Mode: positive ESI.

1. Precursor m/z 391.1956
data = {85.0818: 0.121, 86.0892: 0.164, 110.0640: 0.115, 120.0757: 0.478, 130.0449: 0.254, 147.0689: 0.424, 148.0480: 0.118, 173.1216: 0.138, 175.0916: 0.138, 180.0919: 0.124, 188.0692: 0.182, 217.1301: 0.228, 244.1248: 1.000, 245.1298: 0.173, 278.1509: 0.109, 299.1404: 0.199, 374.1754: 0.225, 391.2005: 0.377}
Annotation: Ion formula probably C19H27N4O5+. This scan alone may not settle the call. RT = 2.0 min

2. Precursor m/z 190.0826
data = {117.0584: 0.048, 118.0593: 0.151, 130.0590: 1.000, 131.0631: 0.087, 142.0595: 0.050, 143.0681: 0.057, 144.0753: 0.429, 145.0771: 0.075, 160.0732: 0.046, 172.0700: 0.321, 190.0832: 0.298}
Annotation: By mass alone: 144.0753 C5H10N3O2+, 142.0595 C5H8N3O2+. RT = 1.0 min

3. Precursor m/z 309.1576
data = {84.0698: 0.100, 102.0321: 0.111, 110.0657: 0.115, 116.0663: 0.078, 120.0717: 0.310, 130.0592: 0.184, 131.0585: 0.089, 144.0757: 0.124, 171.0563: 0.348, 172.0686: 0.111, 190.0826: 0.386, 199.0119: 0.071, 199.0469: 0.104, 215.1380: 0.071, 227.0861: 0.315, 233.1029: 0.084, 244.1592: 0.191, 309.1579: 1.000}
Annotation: By mass alone: 144.0757 C5H10N3O2+. RT = 1.8 min

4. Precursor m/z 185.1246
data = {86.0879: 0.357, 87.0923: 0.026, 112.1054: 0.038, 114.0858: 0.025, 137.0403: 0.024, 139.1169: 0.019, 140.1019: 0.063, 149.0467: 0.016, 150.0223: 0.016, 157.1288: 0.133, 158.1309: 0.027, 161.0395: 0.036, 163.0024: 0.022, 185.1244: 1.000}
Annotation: Losses from the precursor: CO to 157.1288, CH3NO to 140.1019. RT = 1.9 min

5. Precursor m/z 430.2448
data = {84.0727: 0.182, 102.0467: 0.049, 110.0582: 0.038, 129.0958: 0.105, 146.0535: 0.035, 165.1367: 0.052, 188.0667: (0.145, "C6H10N3O4+"), 205.0993: (0.035, "C16H13+"), 226.1537: (0.252, "C11H20N3O2+"), 229.1564: 0.045, 244.1237: (0.066, "C19H16+•"), 256.1476: 0.038, 302.1473: (0.526, "C16H20N3O3+"), 303.1515: 0.110, 304.1537: 0.046, 412.2356: (0.108, "C22H30N5O3+"), 413.2403: 0.049, 430.2464: (1.000, "precursor")}
Annotation: Ion formula probably C22H32N5O4+. RT = 1.1 min

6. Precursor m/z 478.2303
data = {103.0476: 0.042, 120.0737: 0.310, 121.0792: 0.049, 144.0761: (0.066, "C5H10N3O2+"), 172.0733: 0.053, 199.1067: (0.090, "C9H15N2O3+"), 217.1159: 1.000, 218.1168: 0.088, 228.0662: (0.044, "C13H10NO3+"), 235.1186: 0.049, 261.1216: (0.052, "C14H17N2O3+"), 262.1163: (0.169, "C13H16N3O3+"), 283.1019: (0.174, "C11H15N4O5+"), 284.1072: 0.041, 297.1121: (0.043, "C18H17O4+"), 478.2368: 0.061}
Annotation: Ion formula probably C22H32N5O7+. This scan alone may not settle the call. RT = 1.5 min

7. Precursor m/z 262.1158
data = {84.0755: 0.073, 86.0882: 0.272, 91.0465: 0.333, 120.0684: 0.067, 129.0986: 0.122, 130.0600: (0.144, "C4H8N3O2+"), 132.0797: (0.071, "C9H10N+"), 146.0565: 0.229, 147.1191: 0.073, 157.0697: 0.113, 157.1273: 0.222, 175.0830: (0.299, "C8H12N2NaO+"), 188.0663: (0.458, "C9H11NNaO2+"), 203.0788: (0.430, "C9H12N2NaO2+"), 204.0796: 0.098, 244.1672: 0.283, 245.0892: (1.000, "C11H14N2NaO3+"), 246.0898: 0.110}
Annotation: Ion formula probably C11H17N3NaO3+. RT = 1.2 min

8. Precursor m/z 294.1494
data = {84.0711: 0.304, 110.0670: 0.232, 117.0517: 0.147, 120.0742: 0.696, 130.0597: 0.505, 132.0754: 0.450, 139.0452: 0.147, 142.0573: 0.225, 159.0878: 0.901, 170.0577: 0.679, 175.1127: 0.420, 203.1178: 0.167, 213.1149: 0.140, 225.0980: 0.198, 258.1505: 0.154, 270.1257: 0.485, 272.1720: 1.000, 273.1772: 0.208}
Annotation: Unknown. RT = 2.0 min

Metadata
Organism listed for the study: Homo sapiens
Instrument: maXis
Setting: aerobic
Method: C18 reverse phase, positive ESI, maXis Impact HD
Extract: SPE, 100% methanol elution
Medium: tryptic soy broth
Material: culture supernatant
Strain: Escherichia coli MS 115-1
Study: HMP cultures full set
